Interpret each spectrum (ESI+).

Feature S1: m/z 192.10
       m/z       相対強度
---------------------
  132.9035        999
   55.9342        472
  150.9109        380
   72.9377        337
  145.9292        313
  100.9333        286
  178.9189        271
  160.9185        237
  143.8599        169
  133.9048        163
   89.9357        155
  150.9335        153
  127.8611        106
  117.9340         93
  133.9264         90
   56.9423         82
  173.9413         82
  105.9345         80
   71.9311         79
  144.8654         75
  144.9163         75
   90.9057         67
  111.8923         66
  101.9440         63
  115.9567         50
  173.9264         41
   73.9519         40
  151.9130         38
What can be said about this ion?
Reads as inorganic or metal-containing ion. tR 19.9 min.

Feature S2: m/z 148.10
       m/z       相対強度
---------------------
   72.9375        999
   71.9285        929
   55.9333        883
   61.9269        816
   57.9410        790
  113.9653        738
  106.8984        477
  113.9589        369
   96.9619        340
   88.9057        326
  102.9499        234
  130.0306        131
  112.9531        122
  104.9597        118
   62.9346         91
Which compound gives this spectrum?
Reads as inorganic or metal-containing ion. This scan alone may not settle the call. tR 19.9 min.

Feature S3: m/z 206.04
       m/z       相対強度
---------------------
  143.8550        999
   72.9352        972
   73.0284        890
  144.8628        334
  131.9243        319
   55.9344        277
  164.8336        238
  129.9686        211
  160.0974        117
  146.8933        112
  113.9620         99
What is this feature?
Reads as inorganic or metal-containing ion. tR 19.9 min.

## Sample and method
Sample origin: Mus musculus
Instrument: ABI Sciex 5600 TripleTOF
This injection: treatment: none (chow diet); material: serum; genotype: Ahr knockout (Ahr-/-)
Dataset: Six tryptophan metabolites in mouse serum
